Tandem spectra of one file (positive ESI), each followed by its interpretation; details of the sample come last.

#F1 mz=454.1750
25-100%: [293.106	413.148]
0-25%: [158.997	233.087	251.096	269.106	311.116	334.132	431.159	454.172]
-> Precursor loses C8H13NO5 to 251.096. RT 4.9 min.

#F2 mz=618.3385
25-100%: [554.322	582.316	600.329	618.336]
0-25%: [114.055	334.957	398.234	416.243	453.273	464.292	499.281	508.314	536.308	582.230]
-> Ion formula probably C32H48N3O9+. Confidence 0.63. RT 5.2 min.
Peak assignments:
- 114.055 C5H8NO2+
- 398.234 C24H32NO4+
- 416.243 C24H34NO5+
- 453.273 C27H37N2O4+
- 464.292 C28H38N3O3+
- 499.281 C28H39N2O6+
- 554.322 C31H44N3O6+ loss of CH2O2 + H2O
- 582.316 C32H44N3O7+ loss of 2 H2O
- 600.329 C32H46N3O8+ loss of H2O
- 618.336 precursor

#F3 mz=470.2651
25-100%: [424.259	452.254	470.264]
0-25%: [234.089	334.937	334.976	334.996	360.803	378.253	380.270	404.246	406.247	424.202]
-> Ion C26H36N3O5+, likely [M+H]+ of C26H35N3O5; structure open. Confidence 0.71. RT 5.4 min.
Peak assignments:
- 378.253 C24H32N3O+ loss of C2H4O4
- 424.259 C25H34N3O3+ loss of CH2O2
- 452.254 C26H34N3O4+ loss of H2O
- 470.264 precursor

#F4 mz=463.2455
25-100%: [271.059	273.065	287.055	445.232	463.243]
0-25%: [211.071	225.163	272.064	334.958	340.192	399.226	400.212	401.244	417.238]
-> Tentative formulas, best first: C24H35N2O7+, score 0.32. RT 5.4 min.

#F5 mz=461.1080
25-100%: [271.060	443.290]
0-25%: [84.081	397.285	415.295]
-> Ion C22H21O11+, likely [M+H]+ of C22H20O11; structure open. Confidence 0.84. RT 5.5 min.
Possible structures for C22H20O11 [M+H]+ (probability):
- Apigenin 7-O-methylglucuronide, COC(=O)C1OC(Oc2cc(O)c3c(=O)cc(-c4ccc(O)cc4)oc3c2)C(O)C(O)C1O (24%)
- Baicalin methyl ester, COC(=O)C1OC(Oc2cc3oc(-c4ccccc4)cc(=O)c3c(O)c2O)C(O)C(O)C1O (3%)
- not listed (73%)
Peak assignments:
- 271.060 C15H11O5+

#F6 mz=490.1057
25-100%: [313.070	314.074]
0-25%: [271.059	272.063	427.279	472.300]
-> Ion formula probably C23H21O12+. What was isolated is the M+1 isotope of that ion. RT 5.6 min.

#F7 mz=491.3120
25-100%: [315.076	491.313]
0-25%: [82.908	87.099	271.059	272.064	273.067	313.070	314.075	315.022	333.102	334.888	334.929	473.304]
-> Ion formula probably C30H44NaO4+. This ion alone may not settle the call. Some main peaks are unassigned, so the spectrum may be mixed. RT 5.6 min.

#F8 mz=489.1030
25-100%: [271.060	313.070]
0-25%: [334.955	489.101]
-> Ion formula probably C23H21O12+. Confidence 0.80. RT 5.6 min.
Possible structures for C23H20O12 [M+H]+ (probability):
- COc1c2c(cc3occ(-c4ccc(OC5OC(C(=O)O)C(O)C(O)C5O)cc4)c(=O)c13)OCO2 (13%)
- O=C(O)C1OC(Oc2cc3oc4c(c(=O)c3c(O)c2O)CCc2cc(O)ccc2-4)C(O)C(O)C1O (9%)
- not listed (78%)
Peak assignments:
- 271.060 C15H11O5+
- 313.070 C17H13O6+
- 489.101 precursor

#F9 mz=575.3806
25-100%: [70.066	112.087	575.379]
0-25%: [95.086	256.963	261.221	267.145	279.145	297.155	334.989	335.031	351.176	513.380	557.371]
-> Ion formula probably C31H51N4O6+. Confidence 0.80. RT 5.9 min.
Peak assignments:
- 70.066 C4H8N+
- 95.086 C7H11+
- 112.087 C5H10N3+
- 261.221 C18H29O+
- 267.145 C12H19N4O3+
- 279.145 C13H19N4O3+
- 297.155 C13H21N4O4+
- 513.380 C30H49N4O3+ loss of CH2O3
- 557.371 C31H49N4O5+ loss of H2O
- 575.379 precursor

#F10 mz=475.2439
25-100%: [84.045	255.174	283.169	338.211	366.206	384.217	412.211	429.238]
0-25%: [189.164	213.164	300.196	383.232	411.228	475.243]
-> Ion C25H35N2O7+, likely [M+H]+ of C25H34N2O7; structure open. Likely class: Carboxylic acids and derivatives. Confidence 0.85. RT 6.5 min.
Peak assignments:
- 84.045 C4H6NO+
- 189.164 C14H21+
- 213.164 C16H21+
- 255.174 C18H23O+
- 283.169 C19H23O2+
- 300.196 C19H26NO2+
- 338.211 C22H28NO2+
- 366.206 C23H28NO3+
- 383.232 C23H31N2O3+ loss of C2H4O4
- 384.217 C23H30NO4+ loss of C2H5NO3
- 411.228 C24H31N2O4+ loss of CH2O2 + H2O
- 412.211 C24H30NO5+ loss of CH5NO2
- 429.238 C24H33N2O5+ loss of CH2O2
- 475.243 precursor

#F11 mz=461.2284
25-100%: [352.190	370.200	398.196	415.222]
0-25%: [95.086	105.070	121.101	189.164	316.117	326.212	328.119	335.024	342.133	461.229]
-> Precursor loses CH2O2 to 415.222. Tentative formulas, best first: C24H33N2O7+, score 0.83. If right, neutral C24H32N2O7, [M+H]+. If C24H33N2O7+: fragments: 415.222 C23H31N2O5+, 398.196 C23H28NO5+, 370.200 C22H28NO4+, 352.190 C22H26NO3+, 342.133 C19H20NO5+, 328.119 C18H18NO5+, 326.212 C21H28NO2+, 316.117 C17H18NO5+, 189.164 C14H21+, 121.101 C9H13+, 105.070 C8H9+, 95.086 C7H11+. RT 6.6 min.

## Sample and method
Species: Salvia nemorosa
Instrument: Orbitrap Fusion
Setting: botanical garden, adult live plants
Material: flower
Data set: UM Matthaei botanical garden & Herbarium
Tags: Plant peptides
